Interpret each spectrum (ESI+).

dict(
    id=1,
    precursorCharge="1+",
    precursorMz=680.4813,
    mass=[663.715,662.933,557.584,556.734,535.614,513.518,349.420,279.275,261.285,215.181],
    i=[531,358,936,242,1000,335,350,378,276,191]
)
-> Best ion formula, uncertain: C42H67NO4P+. Another ion of the same compound would help confirm this. Much of the strong signal is not assigned to this ion. RT = 21.4 min

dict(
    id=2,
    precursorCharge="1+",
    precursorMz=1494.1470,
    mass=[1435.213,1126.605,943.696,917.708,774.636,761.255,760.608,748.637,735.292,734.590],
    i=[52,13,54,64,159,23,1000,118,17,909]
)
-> Best ion formula, uncertain: C80H164N2NaO16P2+. Another ion of the same compound would help confirm this. Much of the strong signal is not assigned to this ion. RT = 20.4 min

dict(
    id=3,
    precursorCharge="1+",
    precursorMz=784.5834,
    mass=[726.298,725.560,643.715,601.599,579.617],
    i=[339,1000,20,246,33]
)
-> Best ion formula, uncertain: C42H84NNaO8P+. This scan alone may not settle the call. Much of the strong signal is not assigned to this ion. RT = 22.1 min

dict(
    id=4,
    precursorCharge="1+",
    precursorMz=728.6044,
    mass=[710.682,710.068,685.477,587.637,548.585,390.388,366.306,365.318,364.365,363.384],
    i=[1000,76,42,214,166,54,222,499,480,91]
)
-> Best ion formula, uncertain: C42H82NO8+. Much of the strong signal is not assigned to this ion. RT = 21.2 min

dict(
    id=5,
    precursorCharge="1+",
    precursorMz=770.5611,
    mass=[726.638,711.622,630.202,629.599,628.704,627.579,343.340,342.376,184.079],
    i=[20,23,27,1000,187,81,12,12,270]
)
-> Best ion formula, uncertain: C43H79NO8P+. The selected precursor is its M+2 isotope peak. RT = 21.2 min

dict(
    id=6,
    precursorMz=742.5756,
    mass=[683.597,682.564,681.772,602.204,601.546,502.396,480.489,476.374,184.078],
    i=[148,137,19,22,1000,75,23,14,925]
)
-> Best ion formula, uncertain: C42H81NO7P+. RT = 20.2 min

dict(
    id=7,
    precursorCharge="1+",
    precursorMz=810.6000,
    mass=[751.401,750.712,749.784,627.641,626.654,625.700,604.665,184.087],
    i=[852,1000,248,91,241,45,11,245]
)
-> Best ion formula, uncertain: C46H85NO8P+. This scan alone may not settle the call. Much of the strong signal is not assigned to this ion. RT = 20.8 min

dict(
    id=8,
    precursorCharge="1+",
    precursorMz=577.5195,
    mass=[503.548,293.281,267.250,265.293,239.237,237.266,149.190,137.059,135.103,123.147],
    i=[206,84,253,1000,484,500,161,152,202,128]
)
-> Best ion formula, uncertain: C37H69O4+. Much of the strong signal is not assigned to this ion. RT = 21.1 min

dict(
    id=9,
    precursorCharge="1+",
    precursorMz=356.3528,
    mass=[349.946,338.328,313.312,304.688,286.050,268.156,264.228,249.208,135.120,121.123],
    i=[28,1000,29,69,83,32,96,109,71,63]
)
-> Composition C22H46NO2+; not identified further. Much of the strong signal is not assigned to this ion. RT = 21.4 min

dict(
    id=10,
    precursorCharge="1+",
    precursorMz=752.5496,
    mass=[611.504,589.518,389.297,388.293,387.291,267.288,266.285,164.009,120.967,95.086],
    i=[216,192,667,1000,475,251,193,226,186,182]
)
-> Fragments with one fitting formula: 95.086 C7H11+. RT = 20.4 min

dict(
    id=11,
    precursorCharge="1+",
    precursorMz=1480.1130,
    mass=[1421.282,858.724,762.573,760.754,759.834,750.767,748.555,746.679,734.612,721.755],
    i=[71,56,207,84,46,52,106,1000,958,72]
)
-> Best ion formula, uncertain: C84H157N2O14P2+. Another ion of the same compound would help confirm this. Much of the strong signal is not assigned to this ion. RT = 22.1 min

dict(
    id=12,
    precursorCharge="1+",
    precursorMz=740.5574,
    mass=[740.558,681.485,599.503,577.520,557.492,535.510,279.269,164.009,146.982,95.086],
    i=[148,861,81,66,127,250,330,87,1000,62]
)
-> C40H80NNaO7P+; most likely C40H80NO7P as [M+Na]+. No structure assigned. Class: Glycerophospholipids. Estimated probability 0.88. RT = 21.4 min.
Assigned peaks: 740.558 C40H80NNaO7P+ (precursor); 681.485 C37H71NaO7P+ (C3H9N lost); 577.520 C37H69O4+; 557.492 C35H66NaO3+; 535.510 C35H67O3+; 279.269 C19H35O+; 164.009 C2H8NNaO4P+; 146.982 C2H5NaO4P+; 95.086 C7H11+

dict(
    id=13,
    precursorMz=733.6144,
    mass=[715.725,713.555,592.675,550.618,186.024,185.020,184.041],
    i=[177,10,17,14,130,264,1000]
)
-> Best ion formula, uncertain: C41H84N2O6P+. The selected precursor is its M+2 isotope peak. RT = 20.5 min

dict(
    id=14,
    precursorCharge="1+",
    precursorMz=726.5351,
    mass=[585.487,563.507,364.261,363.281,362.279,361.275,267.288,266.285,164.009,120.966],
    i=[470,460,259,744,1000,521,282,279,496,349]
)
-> Best ion formula, uncertain: C41H75NO7P+. The selected precursor is its M+2 isotope peak. Estimated probability 0.89. RT = 20.3 min

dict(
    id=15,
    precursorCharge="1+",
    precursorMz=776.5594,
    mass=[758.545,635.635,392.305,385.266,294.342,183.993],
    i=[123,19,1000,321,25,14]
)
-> Best ion formula, uncertain: C45H79NO7P+. This scan alone may not settle the call. Estimated probability 0.76. RT = 21.7 min

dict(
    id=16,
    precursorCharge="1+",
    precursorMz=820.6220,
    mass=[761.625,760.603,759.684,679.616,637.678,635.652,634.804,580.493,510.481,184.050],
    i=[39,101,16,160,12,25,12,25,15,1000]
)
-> Best ion formula, uncertain: C48H87NO7P+. This scan alone may not settle the call. Estimated probability 0.72. RT = 21.5 min.
Assigned peaks: 760.603 C46H83NO5P+ (C2H4O2 lost); 679.616 C43H84O3P+

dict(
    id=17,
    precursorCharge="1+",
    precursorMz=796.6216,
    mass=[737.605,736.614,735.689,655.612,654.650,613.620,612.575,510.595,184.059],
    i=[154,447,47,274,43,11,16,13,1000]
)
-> Best ion formula, uncertain: C46H87NO7P+. This scan alone may not settle the call. RT = 21.9 min

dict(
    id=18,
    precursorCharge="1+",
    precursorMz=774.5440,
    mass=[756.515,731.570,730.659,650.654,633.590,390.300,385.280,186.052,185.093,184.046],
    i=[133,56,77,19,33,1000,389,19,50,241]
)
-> Best ion formula, uncertain: C45H77NO7P+. This scan alone may not settle the call. Estimated probability 0.80. RT = 20.1 min.
Assigned peaks: 390.300 C24H40NO3+

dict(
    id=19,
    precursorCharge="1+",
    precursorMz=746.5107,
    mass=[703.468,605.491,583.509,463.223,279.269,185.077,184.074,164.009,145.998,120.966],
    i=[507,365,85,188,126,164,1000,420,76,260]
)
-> Best ion formula, uncertain: C41H74NNaO7P+. Estimated probability 0.72. RT = 20.3 min.
Assigned peaks: 703.468 C39H69NaO7P+ (C2H5N lost); 605.491 C39H66NaO3+; 463.223 C23H37NaO6P+; 279.269 C19H35O+; 164.009 C2H8NNaO4P+; 145.998 C2H6NNaO3P+

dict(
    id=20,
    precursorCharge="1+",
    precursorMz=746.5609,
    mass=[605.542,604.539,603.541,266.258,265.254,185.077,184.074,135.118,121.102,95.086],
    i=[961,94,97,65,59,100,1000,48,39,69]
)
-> Neutral losses: C2H8NO4P to 605.542. Fragments with one fitting formula: 95.086 C7H11+. RT = 21.2 min

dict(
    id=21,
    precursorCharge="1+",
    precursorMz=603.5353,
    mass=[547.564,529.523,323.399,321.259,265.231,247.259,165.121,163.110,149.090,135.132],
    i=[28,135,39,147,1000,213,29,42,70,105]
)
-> Composition C39H71O4+; not identified further. This scan alone may not settle the call. Much of the strong signal is not assigned to this ion. RT = 21.2 min

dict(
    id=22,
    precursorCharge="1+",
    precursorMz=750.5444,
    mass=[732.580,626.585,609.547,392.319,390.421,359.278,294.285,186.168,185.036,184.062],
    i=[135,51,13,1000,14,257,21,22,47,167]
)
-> Best ion formula, uncertain: C43H77NO7P+. This scan alone may not settle the call. RT = 21.0 min

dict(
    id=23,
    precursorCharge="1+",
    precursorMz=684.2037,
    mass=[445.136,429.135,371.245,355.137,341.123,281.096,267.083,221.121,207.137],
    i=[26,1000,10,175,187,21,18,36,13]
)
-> Reads as siloxane background ion. This scan alone may not settle the call. Estimated probability 0.93. RT = 21.9 min

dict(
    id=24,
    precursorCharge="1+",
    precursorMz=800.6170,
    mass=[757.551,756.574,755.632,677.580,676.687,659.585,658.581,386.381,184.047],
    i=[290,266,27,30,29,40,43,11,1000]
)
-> Best ion formula, uncertain: C45H87NO8P+. RT = 21.7 min

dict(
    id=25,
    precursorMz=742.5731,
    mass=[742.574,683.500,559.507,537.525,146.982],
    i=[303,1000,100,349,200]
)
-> C40H82NNaO7P+; most likely C40H82NO7P as [M+Na]+. No structure assigned. Estimated probability 0.95. RT = 21.6 min.
Assigned peaks: 742.574 C40H82NNaO7P+ (precursor); 683.500 C37H73NaO7P+ (C3H9N lost); 559.507 C35H68NaO3+; 537.525 C35H69O3+; 146.982 C2H5NaO4P+

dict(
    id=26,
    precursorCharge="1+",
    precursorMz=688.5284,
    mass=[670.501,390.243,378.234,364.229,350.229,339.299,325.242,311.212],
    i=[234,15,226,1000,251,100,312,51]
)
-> Best ion formula, uncertain: C38H75NO7P+. This scan alone may not settle the call. RT = 21.1 min

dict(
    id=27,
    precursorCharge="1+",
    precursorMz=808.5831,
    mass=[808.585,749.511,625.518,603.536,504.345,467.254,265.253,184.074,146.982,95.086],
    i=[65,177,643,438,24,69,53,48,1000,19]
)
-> Tentatively the lipid PC 36:2 (C44H84NO8P, [M+Na]+). This scan alone may not settle the call. Estimated probability 0.66. RT = 20.9 min.
Assigned peaks: 808.585 C44H84NNaO8P+ (precursor); 749.511 C41H75NaO8P+ (C3H9N lost); 603.536 C39H71O4+; 467.254 C23H41NaO6P+; 265.253 C18H33O+; 146.982 C2H5NaO4P+

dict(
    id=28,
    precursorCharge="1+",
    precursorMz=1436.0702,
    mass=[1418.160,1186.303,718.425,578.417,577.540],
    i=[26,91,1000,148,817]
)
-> Best ion formula, uncertain: C78H153N2O16P2+. Another ion of the same compound would help confirm this. Much of the strong signal is not assigned to this ion. RT = 21.0 min

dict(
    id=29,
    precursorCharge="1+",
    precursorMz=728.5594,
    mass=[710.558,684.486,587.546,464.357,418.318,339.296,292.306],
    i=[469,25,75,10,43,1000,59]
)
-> Composition C41H79NO7P+; not identified further. Much of the strong signal is not assigned to this ion. RT = 21.9 min

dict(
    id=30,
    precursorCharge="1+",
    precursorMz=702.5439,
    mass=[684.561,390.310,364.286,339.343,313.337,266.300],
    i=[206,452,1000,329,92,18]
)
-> Likely the lipid PE O-34:2 (C39H76NO7P, [M+H]+). This scan alone may not settle the call. Estimated probability 0.73. RT = 21.8 min.
Assigned peaks: 364.286 C22H38NO3+

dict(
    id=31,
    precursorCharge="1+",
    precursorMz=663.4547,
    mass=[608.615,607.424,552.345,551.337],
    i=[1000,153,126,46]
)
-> Composition C42H64O4P+; not identified further. This scan alone may not settle the call. Much of the strong signal is not assigned to this ion. RT = 21.3 min

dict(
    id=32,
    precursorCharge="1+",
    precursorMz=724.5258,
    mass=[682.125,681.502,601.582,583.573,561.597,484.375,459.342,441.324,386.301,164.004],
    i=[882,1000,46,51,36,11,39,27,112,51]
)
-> Composition C39H76NNaO7P+; not identified further. This scan alone may not settle the call. RT = 21.9 min

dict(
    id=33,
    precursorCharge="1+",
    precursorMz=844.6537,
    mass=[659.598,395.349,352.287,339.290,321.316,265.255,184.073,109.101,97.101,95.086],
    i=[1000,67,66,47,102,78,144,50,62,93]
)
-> Fragments with one fitting formula: 109.101 C8H13+, 97.101 C7H13+, 95.086 C7H11+. RT = 20.9 min

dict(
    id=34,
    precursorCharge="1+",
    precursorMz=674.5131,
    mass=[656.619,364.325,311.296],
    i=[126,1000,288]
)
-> C37H73NO7P+; most likely C37H74NO8P as [M+H-H2O]+. No structure assigned. Estimated probability 0.80. RT = 20.3 min.
Assigned peaks: 311.296 C20H39O2+

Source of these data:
Organism or sample type: Homo sapiens
Mass spectrometer: LTQ Orbitrap Velos
Study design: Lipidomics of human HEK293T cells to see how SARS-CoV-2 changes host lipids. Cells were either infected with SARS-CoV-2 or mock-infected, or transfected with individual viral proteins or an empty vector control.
Strain: HEK293T
Material: cells
Treatment: viral protein orf9b plasmid
Time: 48 h
Title: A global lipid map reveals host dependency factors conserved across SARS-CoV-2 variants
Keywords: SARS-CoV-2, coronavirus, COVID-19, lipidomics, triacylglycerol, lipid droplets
